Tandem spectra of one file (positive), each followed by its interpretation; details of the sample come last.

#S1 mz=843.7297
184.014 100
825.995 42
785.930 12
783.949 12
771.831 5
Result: A weak lead: SM 44:1;O2, C49H100N2O6P, [M]+. tR 4876 s.

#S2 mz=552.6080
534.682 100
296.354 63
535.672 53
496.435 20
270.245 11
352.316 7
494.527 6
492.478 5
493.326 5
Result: Likely inorganic or metal-containing ion. tR 4891 s.

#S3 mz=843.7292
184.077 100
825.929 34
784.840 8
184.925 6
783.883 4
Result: Probably SM 44:1;O2, C49H99N2O6P, as [M+H]+. tR 4940 s.

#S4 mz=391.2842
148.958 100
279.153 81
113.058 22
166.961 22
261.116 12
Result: Best ion formula, uncertain: C24H39O4+. This scan alone may not settle the call. Some main peaks are unassigned, so the spectrum may be mixed. tR 4943 s.

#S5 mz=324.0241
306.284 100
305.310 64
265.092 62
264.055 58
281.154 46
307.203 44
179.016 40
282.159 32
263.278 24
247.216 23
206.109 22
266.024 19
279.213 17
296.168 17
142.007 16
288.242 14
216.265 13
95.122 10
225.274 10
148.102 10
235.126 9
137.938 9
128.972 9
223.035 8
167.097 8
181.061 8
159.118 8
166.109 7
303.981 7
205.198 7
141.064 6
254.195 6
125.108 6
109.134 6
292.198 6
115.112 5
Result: Fragments with one fitting formula: 115.112 C7H15O+. No formula scored well. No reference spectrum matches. tR 4966 s.

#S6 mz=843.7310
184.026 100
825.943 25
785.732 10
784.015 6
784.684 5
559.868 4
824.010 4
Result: Best ion formula, uncertain: C49H100N2O6P+. tR 5128 s.

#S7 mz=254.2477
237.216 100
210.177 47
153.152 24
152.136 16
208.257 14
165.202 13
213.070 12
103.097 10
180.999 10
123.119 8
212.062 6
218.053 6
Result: Best ion formula, uncertain: C16H32NO+. This scan alone may not settle the call. Some main peaks are unassigned, so the spectrum may be mixed. tR 5265 s.

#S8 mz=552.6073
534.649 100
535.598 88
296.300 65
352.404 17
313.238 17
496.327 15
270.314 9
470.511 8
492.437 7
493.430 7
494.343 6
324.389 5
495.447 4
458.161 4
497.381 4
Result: Best ion formula, uncertain: C37H78NO+. tR 5302 s.

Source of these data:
Species: Homo sapiens
Mass spectrometer: LTQ Orbitrap Velos
Time: 24 h
Treatment: mock infection (no virus)
Material: primary lung fibroblasts
Method: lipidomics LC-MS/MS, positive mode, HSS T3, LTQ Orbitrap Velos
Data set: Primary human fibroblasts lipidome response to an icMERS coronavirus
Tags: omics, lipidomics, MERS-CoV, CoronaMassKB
